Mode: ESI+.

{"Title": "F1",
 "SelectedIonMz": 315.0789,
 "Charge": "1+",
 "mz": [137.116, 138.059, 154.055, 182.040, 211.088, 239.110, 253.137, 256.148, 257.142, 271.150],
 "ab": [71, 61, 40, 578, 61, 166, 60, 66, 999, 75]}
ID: Tentative composition C10H16N2NaO8+. A better scan would help confirm this. Some main peaks are unassigned, so the spectrum may be mixed. Elutes at 221 s.

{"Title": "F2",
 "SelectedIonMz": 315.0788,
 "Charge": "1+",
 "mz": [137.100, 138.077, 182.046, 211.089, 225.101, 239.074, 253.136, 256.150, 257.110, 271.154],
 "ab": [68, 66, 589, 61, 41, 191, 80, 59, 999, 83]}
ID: Tentative composition C10H16N2NaO8+. Some main peaks are unassigned, so the spectrum may be mixed. Elutes at 222 s.

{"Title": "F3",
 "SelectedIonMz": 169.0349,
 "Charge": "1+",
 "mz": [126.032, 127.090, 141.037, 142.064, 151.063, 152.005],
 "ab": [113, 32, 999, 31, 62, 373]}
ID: Tentative composition C5H5N4O3+. A better scan would help confirm this. Elutes at 223 s.

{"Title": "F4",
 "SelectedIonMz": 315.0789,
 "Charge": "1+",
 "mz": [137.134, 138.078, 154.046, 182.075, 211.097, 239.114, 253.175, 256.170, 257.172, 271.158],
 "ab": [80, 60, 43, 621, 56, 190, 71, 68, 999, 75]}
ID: Tentative composition C10H16N2NaO8+. A better scan would help confirm this. Some main peaks are unassigned, so the spectrum may be mixed. Elutes at 223 s.

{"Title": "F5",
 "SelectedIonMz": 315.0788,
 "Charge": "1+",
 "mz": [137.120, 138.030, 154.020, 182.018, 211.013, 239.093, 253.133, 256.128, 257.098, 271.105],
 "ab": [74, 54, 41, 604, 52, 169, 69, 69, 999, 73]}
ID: Tentative composition C10H16N2NaO8+. A better scan would help confirm this. Some main peaks are unassigned, so the spectrum may be mixed. Elutes at 224 s.

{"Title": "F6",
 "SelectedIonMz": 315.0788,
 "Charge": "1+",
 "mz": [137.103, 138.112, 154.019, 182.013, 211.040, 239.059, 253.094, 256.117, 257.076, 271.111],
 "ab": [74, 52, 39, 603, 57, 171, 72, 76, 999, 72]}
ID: Likely EDTA, O=C(O)CN(CCN(CC(=O)O)CC(=O)O)CC(=O)O (C10H16N2O8, [M+Na]+). Likely class: Carboxylic acids and derivatives. A better scan would help confirm this. Elutes at 225 s.
Possible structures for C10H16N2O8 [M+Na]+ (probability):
EDTA, O=C(O)CN(CCN(CC(=O)O)CC(=O)O)CC(=O)O, p=90%
not listed, p=10%

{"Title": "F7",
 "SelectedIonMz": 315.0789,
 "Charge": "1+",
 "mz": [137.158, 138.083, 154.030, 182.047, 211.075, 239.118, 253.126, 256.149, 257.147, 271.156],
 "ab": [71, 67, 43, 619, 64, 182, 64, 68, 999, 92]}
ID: Ion formula C10H16N2NaO8+; adduct and structure open. A better scan would help confirm this. Some main peaks are unassigned, so the spectrum may be mixed. Elutes at 226 s.

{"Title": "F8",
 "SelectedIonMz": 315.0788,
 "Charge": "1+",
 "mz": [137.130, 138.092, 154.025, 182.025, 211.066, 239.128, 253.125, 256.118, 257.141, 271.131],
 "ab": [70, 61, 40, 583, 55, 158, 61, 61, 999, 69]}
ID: Ion formula C10H16N2NaO8+; adduct and structure open. A better scan would help confirm this. Some main peaks are unassigned, so the spectrum may be mixed. Elutes at 226 s.

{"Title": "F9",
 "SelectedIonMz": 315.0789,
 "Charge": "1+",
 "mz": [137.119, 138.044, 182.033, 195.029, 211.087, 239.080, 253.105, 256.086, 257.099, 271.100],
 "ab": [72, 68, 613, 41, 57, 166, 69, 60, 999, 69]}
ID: Tentative composition C10H16N2NaO8+. A better scan would help confirm this. Some main peaks are unassigned, so the spectrum may be mixed. Elutes at 227 s.

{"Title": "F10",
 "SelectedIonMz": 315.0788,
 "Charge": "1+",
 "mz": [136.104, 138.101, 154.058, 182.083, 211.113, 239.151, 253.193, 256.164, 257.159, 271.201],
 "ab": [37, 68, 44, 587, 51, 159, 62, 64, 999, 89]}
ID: Tentative composition C10H16N2NaO8+. A better scan would help confirm this. Some main peaks are unassigned, so the spectrum may be mixed. Elutes at 228 s.

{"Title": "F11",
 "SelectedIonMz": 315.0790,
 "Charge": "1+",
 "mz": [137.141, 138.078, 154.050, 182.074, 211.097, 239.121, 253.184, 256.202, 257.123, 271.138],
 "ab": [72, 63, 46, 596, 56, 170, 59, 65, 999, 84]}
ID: Tentative composition C10H16N2NaO8+. A better scan would help confirm this. Some main peaks are unassigned, so the spectrum may be mixed. Elutes at 229 s.

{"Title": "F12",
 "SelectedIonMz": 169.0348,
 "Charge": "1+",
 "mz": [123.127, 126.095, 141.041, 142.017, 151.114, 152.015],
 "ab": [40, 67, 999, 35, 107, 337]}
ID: Likely Uric acid, O=c1[nH]c(=O)c2[nH]c(O)nc2[nH]1 (C5H4N4O3, [M+H]+). A better scan would help confirm this. Elutes at 230 s.
Possible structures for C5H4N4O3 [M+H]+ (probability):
Uric acid, O=c1[nH]c(=O)c2[nH]c(O)nc2[nH]1, p=74%
not listed, p=26%
Peak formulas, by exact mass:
141.041 = C4H5N4O2+ (loss of CO)

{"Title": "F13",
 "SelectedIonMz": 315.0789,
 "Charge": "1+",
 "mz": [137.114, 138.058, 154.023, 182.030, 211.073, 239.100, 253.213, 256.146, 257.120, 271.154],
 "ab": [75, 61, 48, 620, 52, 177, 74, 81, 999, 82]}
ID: Tentative composition C10H16N2NaO8+. A better scan would help confirm this. Some main peaks are unassigned, so the spectrum may be mixed. Elutes at 230 s.

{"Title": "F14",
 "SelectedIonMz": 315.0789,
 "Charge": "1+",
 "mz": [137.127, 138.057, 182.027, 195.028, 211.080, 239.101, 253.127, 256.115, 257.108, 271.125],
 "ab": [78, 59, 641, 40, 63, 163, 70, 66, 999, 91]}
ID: Ion formula C10H16N2NaO8+; adduct and structure open. A better scan would help confirm this. Some main peaks are unassigned, so the spectrum may be mixed. Elutes at 232 s.

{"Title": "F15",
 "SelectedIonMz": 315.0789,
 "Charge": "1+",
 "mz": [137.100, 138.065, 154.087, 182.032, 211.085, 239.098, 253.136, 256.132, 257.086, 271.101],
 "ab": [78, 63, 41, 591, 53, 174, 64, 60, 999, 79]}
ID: Likely EDTA, O=C(O)CN(CCN(CC(=O)O)CC(=O)O)CC(=O)O (C10H16N2O8, [M+Na]+). A better scan would help confirm this. Elutes at 233 s.
Possible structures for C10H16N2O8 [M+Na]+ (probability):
EDTA, O=C(O)CN(CCN(CC(=O)O)CC(=O)O)CC(=O)O, p=72%
not listed, p=28%
Peak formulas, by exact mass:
154.087 = C8H12NO2+

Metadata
Sample origin: Homo sapiens
MS platform: LTQ Orbitrap Velos (Thermo Scientific)
Preparation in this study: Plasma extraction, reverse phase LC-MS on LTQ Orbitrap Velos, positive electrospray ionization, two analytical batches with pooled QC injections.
Material: maternal plasma
Title: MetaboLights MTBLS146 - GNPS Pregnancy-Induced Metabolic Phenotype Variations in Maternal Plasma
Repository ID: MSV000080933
